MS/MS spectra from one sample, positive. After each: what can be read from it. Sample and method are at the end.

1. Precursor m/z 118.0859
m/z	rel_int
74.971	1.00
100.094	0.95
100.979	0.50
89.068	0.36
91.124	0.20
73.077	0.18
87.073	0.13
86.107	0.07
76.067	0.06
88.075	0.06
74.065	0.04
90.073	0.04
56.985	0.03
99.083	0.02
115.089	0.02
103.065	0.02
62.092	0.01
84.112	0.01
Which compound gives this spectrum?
Tentative composition C5H12NO2+. This scan alone may not settle the call. Some main peaks are unassigned, so the spectrum may be mixed. RT 410 s.

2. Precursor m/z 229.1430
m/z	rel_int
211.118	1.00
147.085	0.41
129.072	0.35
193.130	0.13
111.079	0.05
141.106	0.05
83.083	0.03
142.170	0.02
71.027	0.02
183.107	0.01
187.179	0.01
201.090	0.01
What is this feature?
Composition C12H21O4+; not identified further. This scan alone may not settle the call. Some main peaks are unassigned, so the spectrum may be mixed. RT 410 s.

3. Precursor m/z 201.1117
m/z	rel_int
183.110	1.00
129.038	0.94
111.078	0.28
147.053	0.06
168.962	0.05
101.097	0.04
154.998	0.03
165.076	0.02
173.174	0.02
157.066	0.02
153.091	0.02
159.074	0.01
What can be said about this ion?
Tentative composition C10H17O4+. This scan alone may not settle the call. Some main peaks are unassigned, so the spectrum may be mixed. RT 410 s.

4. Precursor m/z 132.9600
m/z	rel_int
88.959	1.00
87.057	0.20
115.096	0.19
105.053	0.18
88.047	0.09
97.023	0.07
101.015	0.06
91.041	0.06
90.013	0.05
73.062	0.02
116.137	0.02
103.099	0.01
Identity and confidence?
Reads as inorganic or metal-containing ion. This scan alone may not settle the call. Estimated probability 0.78. RT 411 s.

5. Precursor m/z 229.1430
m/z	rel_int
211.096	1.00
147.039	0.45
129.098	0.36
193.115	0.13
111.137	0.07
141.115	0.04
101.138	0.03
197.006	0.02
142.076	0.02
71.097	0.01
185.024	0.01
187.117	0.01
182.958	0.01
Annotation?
Tentative composition C12H21O4+. This scan alone may not settle the call. Some main peaks are unassigned, so the spectrum may be mixed. RT 411 s.

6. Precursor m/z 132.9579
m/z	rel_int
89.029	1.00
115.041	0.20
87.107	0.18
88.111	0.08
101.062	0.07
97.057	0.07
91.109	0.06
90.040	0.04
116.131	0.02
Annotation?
Reads as inorganic or metal-containing ion. This scan alone may not settle the call. Estimated probability 0.75. RT 412 s.

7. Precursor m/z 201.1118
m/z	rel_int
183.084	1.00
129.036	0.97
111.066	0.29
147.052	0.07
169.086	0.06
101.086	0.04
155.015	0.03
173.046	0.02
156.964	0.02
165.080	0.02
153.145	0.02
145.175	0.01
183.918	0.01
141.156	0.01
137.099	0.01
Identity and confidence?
Tentative composition C10H17O4+. This scan alone may not settle the call. Some main peaks are unassigned, so the spectrum may be mixed. RT 412 s.

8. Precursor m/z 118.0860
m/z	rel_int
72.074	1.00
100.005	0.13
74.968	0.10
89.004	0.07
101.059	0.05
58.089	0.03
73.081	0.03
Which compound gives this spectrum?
Tentative composition C5H12NO2+. Some main peaks are unassigned, so the spectrum may be mixed. RT 412 s.

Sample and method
Organism or sample type: Homo sapiens
Instrument: LTQ Orbitrap Velos (Thermo Scientific)
Preparation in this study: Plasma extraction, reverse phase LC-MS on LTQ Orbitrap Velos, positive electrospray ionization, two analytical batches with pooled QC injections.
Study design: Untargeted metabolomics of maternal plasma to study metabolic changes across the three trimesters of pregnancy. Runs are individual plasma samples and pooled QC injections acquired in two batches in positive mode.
Material: maternal plasma
Dataset: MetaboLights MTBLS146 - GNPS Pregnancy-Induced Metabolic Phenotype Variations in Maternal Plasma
Tags: Homo sapiens
